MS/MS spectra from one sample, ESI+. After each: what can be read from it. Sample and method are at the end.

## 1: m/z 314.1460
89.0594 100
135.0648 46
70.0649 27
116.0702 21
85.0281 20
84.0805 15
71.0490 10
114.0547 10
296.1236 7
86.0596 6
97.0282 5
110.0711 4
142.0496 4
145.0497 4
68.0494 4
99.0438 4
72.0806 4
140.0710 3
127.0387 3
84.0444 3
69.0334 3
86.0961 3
Fragments with one fitting formula: 116.0702 C5H10NO2+, 114.0547 C5H8NO2+, 89.0594 C4H9O2+, 86.0596 C4H8NO+, 85.0281 C4H5O2+, 84.0805 C5H10N+, 71.0490 C4H7O+, 70.0649 C4H8N+. Observed at 1.3 min.

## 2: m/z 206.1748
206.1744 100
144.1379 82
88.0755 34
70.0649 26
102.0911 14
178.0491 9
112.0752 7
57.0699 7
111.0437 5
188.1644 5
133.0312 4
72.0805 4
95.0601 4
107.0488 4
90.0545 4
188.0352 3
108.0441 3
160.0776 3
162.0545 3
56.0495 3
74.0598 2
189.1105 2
Likely 2-[butyl-[2-(2-hydroxyethoxy)ethyl]amino]ethanol, CCCCN(CCO)CCOCCO (C10H23NO3, [M+H]+). Confidence 0.72. Observed at 1.4 min.
Peak formulas, by exact mass: 57.0699 C4H9+ (loss of C6H15NO3) | 70.0649 C4H8N+ (loss of C6H16O3) | 72.0805 C4H10N+ (loss of C6H14O3) | 88.0755 C4H10NO+ (loss of C6H14O2) | 90.0545 C3H8NO2+ (loss of C7H16O) | 102.0911 C5H12NO+ (loss of C5H12O2) | 112.0752 C6H10NO+ (loss of C4H14O2) | 144.1379 C8H18NO+ (loss of C2H6O2) | 188.1644 C10H22NO2+ (loss of H2O) | 206.1744 precursor
Possible structures for C10H23NO3 [M+H]+ (probability): 2-[butyl-[2-(2-hydroxyethoxy)ethyl]amino]ethanol, CCCCN(CCO)CCOCCO: 72% | none of these: 28%

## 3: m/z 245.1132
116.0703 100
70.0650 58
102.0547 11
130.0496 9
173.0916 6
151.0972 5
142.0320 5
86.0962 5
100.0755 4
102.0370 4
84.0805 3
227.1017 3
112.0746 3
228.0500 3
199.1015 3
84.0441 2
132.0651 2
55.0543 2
[M+H]+ of C10H16N2O5; best candidate, uncertain: gamma-Glutamylproline, NC(CCC(=O)N1CCCC1C(=O)O)C(=O)O. Confidence 0.56. Observed at 1.7 min.
Peak formulas, by exact mass: 70.0650 C4H8N+ (loss of C6H9NO5) | 86.0962 C5H12N+ (loss of C5H5NO5) | 102.0547 C4H8NO2+ (loss of C6H9NO3) | 116.0703 C5H10NO2+ (loss of C5H7NO3) | 130.0496 C5H8NO3+ (loss of C5H9NO2) | 173.0916 C7H13N2O3+ (loss of C3H4O2)
Possible structures for C10H16N2O5 [M+H]+ (probability): gamma-Glutamylproline, NC(CCC(=O)N1CCCC1C(=O)O)C(=O)O: 56% | Glu-Pro, NC(CCC(=O)O)C(=O)N1CCCC1C(=O)O: 4% | none of these: 40%

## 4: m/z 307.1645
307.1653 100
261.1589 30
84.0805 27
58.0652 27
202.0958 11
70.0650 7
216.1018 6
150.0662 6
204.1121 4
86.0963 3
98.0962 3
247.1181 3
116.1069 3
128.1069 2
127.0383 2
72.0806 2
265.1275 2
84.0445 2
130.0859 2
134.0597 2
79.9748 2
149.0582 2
Likely formula C16H22N2O4 ([M+H]+, ion C16H23N2O4+). Confidence 0.70. Observed at 1.8 min.
Peak formulas, by exact mass: 58.0652 C3H8N+ | 70.0650 C4H8N+ | 72.0806 C4H10N+ | 84.0445 C4H6NO+ | 84.0805 C5H10N+ | 86.0963 C5H12N+ | 98.0962 C6H12N+ | 116.1069 C6H14NO+ (loss of C10H9NO3) | 127.0383 C6H7O3+ (loss of C10H16N2O) | 128.1069 C7H14NO+ (loss of C9H9NO3) | 130.0859 C6H12NO2+ (loss of C10H11NO2) | 134.0597 C8H8NO+ (loss of C8H15NO3) | 150.0662 C9H10O2+• | 216.1018 C13H14NO2+ (loss of C3H9NO2) | 261.1589 C15H21N2O2+ (loss of CH2O2) | 307.1653 precursor

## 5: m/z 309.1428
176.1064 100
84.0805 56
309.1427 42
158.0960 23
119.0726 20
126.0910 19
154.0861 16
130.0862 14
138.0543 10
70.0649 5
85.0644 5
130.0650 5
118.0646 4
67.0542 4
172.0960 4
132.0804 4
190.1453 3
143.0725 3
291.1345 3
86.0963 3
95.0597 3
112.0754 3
Tentative formulas, best first: C15H21N2O5+ 0.77. Top candidate: [M+H]+ of C15H20N2O5. If C15H21N2O5+: assigned ions: 176.1064 C11H14NO+, 158.0960 C11H12N+, 154.0861 C8H12NO2+, 138.0543 C7H8NO2+, 130.0862 C6H12NO2+, 130.0650 C9H8N+, 126.0910 C7H12NO+, 118.0646 C8H8N+, 85.0644 C5H9O+, 84.0805 C5H10N+, 70.0649 C4H8N+, 67.0542 C5H7+. Observed at 1.9 min.

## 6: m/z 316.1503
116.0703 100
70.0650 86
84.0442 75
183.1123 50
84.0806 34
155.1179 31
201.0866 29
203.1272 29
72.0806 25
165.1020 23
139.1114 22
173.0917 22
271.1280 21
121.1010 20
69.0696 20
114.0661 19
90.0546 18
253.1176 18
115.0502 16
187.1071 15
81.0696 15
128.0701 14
Likely formula C13H21N3O6 ([M+H]+, ion C13H22N3O6+). Confidence 0.87. Observed at 2.0 min.
Peak formulas, by exact mass: 69.0696 C5H9+ | 70.0650 C4H8N+ | 72.0806 C4H10N+ | 81.0696 C6H9+ | 84.0442 C4H6NO+ | 84.0806 C5H10N+ | 90.0546 C3H8NO2+ | 114.0661 C4H8N3O+ | 115.0502 C4H7N2O2+ | 116.0703 C5H10NO2+ | 121.1010 C9H13+ (loss of C4H9N3O6) | 128.0701 C6H10NO2+ (loss of C7H12N2O4) | 139.1114 C9H15O+ (loss of C4H7N3O5) | 155.1179 C8H15N2O+ (loss of C5H7NO5) | 165.1020 C9H13N2O+ (loss of C4H9NO5) | 173.0917 C7H13N2O3+ (loss of C6H9NO3) | 183.1123 C9H15N2O2+ (loss of C4H7NO4) | 187.1071 C8H15N2O3+ (loss of C5H7NO3) | 201.0866 C8H13N2O4+ (loss of C5H9NO2) | 203.1272 C10H19O4+ (loss of C3H3N3O2) | 253.1176 C12H17N2O4+ (loss of CH5NO2) | 271.1280 C12H19N2O5+ (loss of CH3NO)

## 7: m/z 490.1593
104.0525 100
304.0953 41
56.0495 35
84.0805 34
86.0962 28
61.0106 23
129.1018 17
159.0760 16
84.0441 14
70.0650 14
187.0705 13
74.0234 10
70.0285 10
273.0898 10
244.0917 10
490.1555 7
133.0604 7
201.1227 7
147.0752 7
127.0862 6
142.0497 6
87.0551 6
Fragments with one fitting formula: 159.0760 C6H11N2O3+, 142.0497 C6H8NO3+, 129.1018 C6H13N2O+, 127.0862 C6H11N2O+, 87.0551 C3H7N2O+, 86.0962 C5H12N+, 84.0805 C5H10N+, 84.0441 C4H6NO+, 74.0234 C2H4NO2+, 70.0650 C4H8N+, 70.0285 C3H4NO+, 56.0495 C3H6N+. Observed at 2.1 min.

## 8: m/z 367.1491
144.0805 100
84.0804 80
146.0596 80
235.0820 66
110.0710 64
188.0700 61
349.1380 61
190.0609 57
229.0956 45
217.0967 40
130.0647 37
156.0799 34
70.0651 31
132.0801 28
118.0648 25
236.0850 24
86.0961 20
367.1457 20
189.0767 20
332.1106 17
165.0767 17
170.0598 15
[M+H]+ of C17H22N2O7; a weak lead is 1-beta-D-Glucopyranosyl-L-tryptophan, NC(Cc1cn(C2OC(CO)C(O)C(O)C2O)c2ccccc12)C(=O)O or something close to it. Confidence 0.57. Observed at 2.7 min.
Peak formulas, by exact mass: 70.0651 C4H8N+ | 84.0804 C5H10N+ | 86.0961 C5H12N+ | 118.0648 C8H8N+ | 130.0647 C9H8N+ | 132.0801 C9H10N+ | 144.0805 C10H10N+ | 146.0596 C9H8NO+ | 156.0799 C11H10N+ | 170.0598 C11H8NO+ (loss of C6H15NO6) | 188.0700 C11H10NO2+ (loss of C6H13NO5) | 190.0609 C11H10O3+• | 217.0967 C12H13N2O2+ (loss of C5H10O5) | 229.0956 C13H13N2O2+ (loss of C4H10O5) | 332.1106 C17H18NO6+ (loss of H2O + NH3) | 349.1380 C17H21N2O6+ (loss of H2O) | 367.1457 precursor
Possible structures for C17H22N2O7 [M+H]+ (probability): 1-beta-D-Glucopyranosyl-L-tryptophan, NC(Cc1cn(C2OC(CO)C(O)C(O)C2O)c2ccccc12)C(=O)O: 36% | Tryptophan 2-C-mannoside, NC(Cc1c(C2OC(CO)C(O)C(O)C2O)[nH]c2ccccc12)C(=O)O: 6% | none of these: 58%

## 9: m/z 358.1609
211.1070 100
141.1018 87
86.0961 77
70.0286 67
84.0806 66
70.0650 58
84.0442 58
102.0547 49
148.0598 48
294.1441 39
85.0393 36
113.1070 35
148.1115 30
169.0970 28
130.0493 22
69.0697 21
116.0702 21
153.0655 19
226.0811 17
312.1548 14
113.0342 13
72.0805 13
Ion formula probably C15H24N3O7+. Confidence 0.69. Observed at 3.3 min.
Peak formulas, by exact mass: 69.0697 C5H9+ | 70.0286 C3H4NO+ | 70.0650 C4H8N+ | 72.0805 C4H10N+ | 84.0442 C4H6NO+ | 84.0806 C5H10N+ | 85.0393 C3H5N2O+ | 86.0961 C5H12N+ | 102.0547 C4H8NO2+ | 113.0342 C4H5N2O2+ | 113.1070 C6H13N2+ | 116.0702 C5H10NO2+ | 130.0493 C5H8NO3+ | 141.1018 C7H13N2O+ | 148.0598 C5H10NO4+ | 148.1115 C10H14N+ | 153.0655 C7H9N2O2+ | 169.0970 C8H13N2O2+ (loss of C7H11NO5) | 211.1070 C10H15N2O3+ (loss of C5H9NO4) | 226.0811 C9H12N3O4+ (loss of C6H12O3) | 294.1441 C14H20N3O4+ (loss of CH2O2 + H2O) | 312.1548 C14H22N3O5+ (loss of CH2O2)

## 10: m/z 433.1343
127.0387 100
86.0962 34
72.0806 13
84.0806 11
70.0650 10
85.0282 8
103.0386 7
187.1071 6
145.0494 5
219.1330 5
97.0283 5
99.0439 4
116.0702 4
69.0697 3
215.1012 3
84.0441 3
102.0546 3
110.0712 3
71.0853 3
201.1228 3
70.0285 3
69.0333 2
Tentative formulas, best first: C19H21N4O8+ 0.45. Fragments with one fitting formula: 127.0387 C6H7O3+, 103.0386 C4H7O3+, 97.0283 C5H5O2+, 86.0962 C5H12N+, 85.0282 C4H5O2+, 84.0806 C5H10N+, 72.0806 C4H10N+, 70.0650 C4H8N+. Observed at 3.4 min.

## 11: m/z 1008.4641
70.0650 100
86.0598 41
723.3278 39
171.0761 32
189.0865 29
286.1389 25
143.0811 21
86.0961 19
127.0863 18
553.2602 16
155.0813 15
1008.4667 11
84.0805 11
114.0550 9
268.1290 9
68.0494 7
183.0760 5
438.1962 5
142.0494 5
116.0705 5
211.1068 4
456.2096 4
Fragments with one fitting formula: 171.0761 C7H11N2O3+, 155.0813 C7H11N2O2+, 143.0811 C6H11N2O2+, 127.0863 C6H11N2O+, 114.0550 C5H8NO2+, 86.0961 C5H12N+, 86.0598 C4H8NO+, 84.0805 C5H10N+, 70.0650 C4H8N+, 68.0494 C4H6N+. Observed at 3.5 min.

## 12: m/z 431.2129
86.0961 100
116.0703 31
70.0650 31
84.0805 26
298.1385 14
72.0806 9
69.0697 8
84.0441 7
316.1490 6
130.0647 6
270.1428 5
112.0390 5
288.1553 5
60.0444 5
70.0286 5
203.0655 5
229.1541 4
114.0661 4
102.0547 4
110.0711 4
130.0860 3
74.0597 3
Likely formula C18H30N4O8 ([M+H]+, ion C18H31N4O8+). A better scan would help confirm this. Confidence 0.84. Observed at 3.5 min.
Peak formulas, by exact mass: 60.0444 C2H6NO+ | 69.0697 C5H9+ | 70.0286 C3H4NO+ | 70.0650 C4H8N+ | 72.0806 C4H10N+ | 84.0441 C4H6NO+ | 84.0805 C5H10N+ | 86.0961 C5H12N+ | 112.0390 C5H6NO2+ | 116.0703 C5H10NO2+ | 130.0647 C9H8N+ | 203.0655 C7H11N2O5+ | 229.1541 C11H21N2O3+ | 288.1553 C12H22N3O5+ (loss of C6H9NO3) | 298.1385 C13H20N3O5+ (loss of C5H11NO3) | 316.1490 C13H22N3O6+ (loss of C5H9NO2)

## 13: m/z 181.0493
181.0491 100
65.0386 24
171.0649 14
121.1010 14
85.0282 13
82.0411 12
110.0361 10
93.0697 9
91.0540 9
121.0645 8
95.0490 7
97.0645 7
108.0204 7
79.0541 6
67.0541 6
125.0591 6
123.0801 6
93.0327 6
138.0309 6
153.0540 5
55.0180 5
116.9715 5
[M+H-H2O]+ of C9H10O5; probably Syringic acid, COc1cc(C(=O)O)cc(OC)c1O or a near isomer. Confidence 0.77. Observed at 4.0 min.
Peak formulas, by exact mass: 55.0180 C3H3O+ (loss of C6H6O3) | 65.0386 C5H5+ (loss of C4H4O4) | 67.0541 C5H7+ (loss of C4H2O4) | 79.0541 C6H7+ (loss of C3H2O4) | 85.0282 C4H5O2+ (loss of C5H4O2) | 91.0540 C7H7+ (loss of C2H2O4) | 93.0327 C6H5O+ (loss of C3H4O3) | 93.0697 C7H9+ (loss of C2O4) | 95.0490 C6H7O+ (loss of C3H2O3) | 97.0645 C6H9O+ (loss of C3O3) | 108.0204 C6H4O2+• | 110.0361 C6H6O2+• | 125.0591 C7H9O2+ (loss of C2O2) | 138.0309 C7H6O3+• | 153.0540 C8H9O3+ (loss of CO) | 181.0491 precursor
Possible structures for C9H10O5 [M+H-H2O]+ (probability): Syringic acid, COc1cc(C(=O)O)cc(OC)c1O: 27% | 3-Hydroxy-4,5-dimethoxybenzoic acid, COc1cc(C(=O)O)cc(O)c1OC: 5% | none of these: 68%

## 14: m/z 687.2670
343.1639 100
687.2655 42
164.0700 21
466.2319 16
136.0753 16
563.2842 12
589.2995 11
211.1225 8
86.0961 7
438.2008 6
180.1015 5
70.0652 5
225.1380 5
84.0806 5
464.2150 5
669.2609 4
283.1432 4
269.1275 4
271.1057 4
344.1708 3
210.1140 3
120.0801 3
Fragments with one fitting formula: 136.0753 C8H10NO+, 86.0961 C5H12N+. Observed at 4.3 min.

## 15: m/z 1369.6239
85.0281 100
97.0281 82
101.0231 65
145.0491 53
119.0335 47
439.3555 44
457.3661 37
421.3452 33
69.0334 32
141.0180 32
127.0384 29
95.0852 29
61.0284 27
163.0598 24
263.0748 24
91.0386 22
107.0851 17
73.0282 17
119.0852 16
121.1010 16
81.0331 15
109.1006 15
Fragments with one fitting formula: 163.0598 C6H11O5+, 141.0180 C6H5O4+, 121.1010 C9H13+, 119.0852 C9H11+, 109.1006 C8H13+, 107.0851 C8H11+, 101.0231 C4H5O3+, 97.0281 C5H5O2+, 95.0852 C7H11+, 91.0386 C3H7O3+, 85.0281 C4H5O2+, 81.0331 C5H5O+, 73.0282 C3H5O2+, 69.0334 C4H5O+, 61.0284 C2H5O2+. Observed at 4.4 min.

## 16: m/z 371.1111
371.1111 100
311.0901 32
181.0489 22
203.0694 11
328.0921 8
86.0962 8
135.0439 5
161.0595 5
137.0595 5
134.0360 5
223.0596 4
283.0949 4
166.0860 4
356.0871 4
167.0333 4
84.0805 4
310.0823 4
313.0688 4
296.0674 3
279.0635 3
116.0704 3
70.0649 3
Tentative formulas, best first: C12H23N2O9S+ 0.12. Neutral losses: C2H4O2 to 311.0901. Fragments with one fitting formula: 116.0704 C5H10NO2+, 86.0962 C5H12N+, 84.0805 C5H10N+, 70.0649 C4H8N+. Observed at 4.8 min.

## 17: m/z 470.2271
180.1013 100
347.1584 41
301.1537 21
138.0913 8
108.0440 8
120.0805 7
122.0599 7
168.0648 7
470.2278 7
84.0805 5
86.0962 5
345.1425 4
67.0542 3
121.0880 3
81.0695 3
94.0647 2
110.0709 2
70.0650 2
Tentative formulas, best first: C25H32N3O6+ 0.44. Fragments with one fitting formula: 138.0913 C8H12NO+, 122.0599 C7H8NO+, 120.0805 C8H10N+, 108.0440 C6H6NO+, 86.0962 C5H12N+, 84.0805 C5H10N+. Observed at 4.8 min.

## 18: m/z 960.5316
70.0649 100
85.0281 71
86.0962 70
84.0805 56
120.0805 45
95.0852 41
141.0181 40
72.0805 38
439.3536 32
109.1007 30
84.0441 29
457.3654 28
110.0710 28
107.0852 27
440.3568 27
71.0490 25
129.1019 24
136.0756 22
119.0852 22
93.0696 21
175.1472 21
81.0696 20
Fragments with one fitting formula: 141.0181 C6H5O4+, 136.0756 C8H10NO+, 129.1019 C6H13N2O+, 120.0805 C8H10N+, 119.0852 C9H11+, 110.0710 C5H8N3+, 109.1007 C8H13+, 107.0852 C8H11+, 95.0852 C7H11+, 93.0696 C7H9+, 86.0962 C5H12N+, 85.0281 C4H5O2+, 84.0805 C5H10N+, 84.0441 C4H6NO+, 81.0696 C6H9+, 72.0805 C4H10N+, 71.0490 C4H7O+, 70.0649 C4H8N+. Observed at 5.1 min.

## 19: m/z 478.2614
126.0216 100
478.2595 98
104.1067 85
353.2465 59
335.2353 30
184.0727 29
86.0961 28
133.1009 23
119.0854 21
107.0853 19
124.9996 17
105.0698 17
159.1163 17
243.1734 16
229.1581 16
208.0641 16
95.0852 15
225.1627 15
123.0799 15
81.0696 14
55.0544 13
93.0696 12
Ion formula probably C26H40NO5S+. Confidence 0.53. Observed at 5.2 min.
Peak formulas, by exact mass: 55.0544 C4H7+ | 81.0696 C6H9+ | 86.0961 C5H12N+ | 93.0696 C7H9+ | 95.0852 C7H11+ | 104.1067 C5H14NO+ | 105.0698 C8H9+ | 107.0853 C8H11+ | 119.0854 C9H11+ | 123.0799 C8H11O+ | 126.0216 C2H8NO3S+ | 133.1009 C10H13+ | 159.1163 C12H15+ | 184.0727 C9H12O4+• | 208.0641 C7H14NO4S+ | 225.1627 C17H21+ | 229.1581 C16H21O+ | 243.1734 C17H23O+ | 335.2353 C24H31O+ (loss of C2H9NO4S) | 353.2465 C24H33O2+ (loss of C2H7NO3S) | 478.2595 precursor

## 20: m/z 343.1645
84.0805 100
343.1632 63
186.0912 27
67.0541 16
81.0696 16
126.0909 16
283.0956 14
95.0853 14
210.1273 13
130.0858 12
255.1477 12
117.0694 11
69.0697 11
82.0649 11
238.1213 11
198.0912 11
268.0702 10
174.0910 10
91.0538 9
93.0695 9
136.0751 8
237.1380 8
Likely formula C19H22N2O4 ([M+H]+, ion C19H23N2O4+). Confidence 0.77. Observed at 5.3 min.
Peak formulas, by exact mass: 67.0541 C5H7+ | 69.0697 C5H9+ | 81.0696 C6H9+ | 82.0649 C5H8N+ | 84.0805 C5H10N+ | 91.0538 C7H7+ | 93.0695 C7H9+ | 95.0853 C7H11+ | 117.0694 C9H9+ | 126.0909 C7H12NO+ | 130.0858 C6H12NO2+ | 136.0751 C8H10NO+ | 174.0910 C11H12NO+ (loss of C8H11NO3) | 186.0912 C12H12NO+ (loss of C7H11NO3) | 198.0912 C13H12NO+ (loss of C6H11NO3) | 210.1273 C15H16N+ (loss of C4H7NO4) | 237.1380 C16H17N2+ (loss of C3H6O4) | 238.1213 C16H16NO+ (loss of C3H7NO3) | 255.1477 C16H19N2O+ (loss of C3H4O3) | 283.0956 C17H15O4+ (loss of C2H8N2) | 343.1632 precursor

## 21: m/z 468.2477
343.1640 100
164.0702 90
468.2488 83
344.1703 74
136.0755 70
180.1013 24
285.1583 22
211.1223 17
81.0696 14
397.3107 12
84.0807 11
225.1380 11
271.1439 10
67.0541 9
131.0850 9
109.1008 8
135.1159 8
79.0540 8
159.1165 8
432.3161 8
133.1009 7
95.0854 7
Fragments with one fitting formula: 159.1165 C12H15+, 136.0755 C8H10NO+, 135.1159 C10H15+, 133.1009 C10H13+, 131.0850 C10H11+, 109.1008 C8H13+, 95.0854 C7H11+, 84.0807 C5H10N+, 81.0696 C6H9+, 79.0540 C6H7+, 67.0541 C5H7+. Observed at 5.9 min.

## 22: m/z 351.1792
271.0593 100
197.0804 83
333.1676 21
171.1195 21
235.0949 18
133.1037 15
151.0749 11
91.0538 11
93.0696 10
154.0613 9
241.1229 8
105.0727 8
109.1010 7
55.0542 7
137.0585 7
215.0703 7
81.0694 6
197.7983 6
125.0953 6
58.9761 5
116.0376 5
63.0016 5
Ion formula probably C19H27O6+. Confidence 0.77. Observed at 6.4 min.
Peak formulas, by exact mass: 55.0542 C4H7+ | 81.0694 C6H9+ | 91.0538 C7H7+ | 93.0696 C7H9+ | 109.1010 C8H13+ | 125.0953 C8H13O+ | 137.0585 C8H9O2+ | 151.0749 C9H11O2+ | 197.0804 C10H13O4+ (loss of C9H14O2) | 235.0949 C13H15O4+ (loss of C6H12O2) | 333.1676 C19H25O5+ (loss of H2O)

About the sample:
Organism: Mus musculus
MS platform: Q Exactive
Strain: C57BL/6J
Method: Q Exactive
Material: feces
Project: Hyperglycemic Gut Antibiotic Resilience
Keywords: amoxicillin, streptozotocin, mice, hyperglycemia
MassIVE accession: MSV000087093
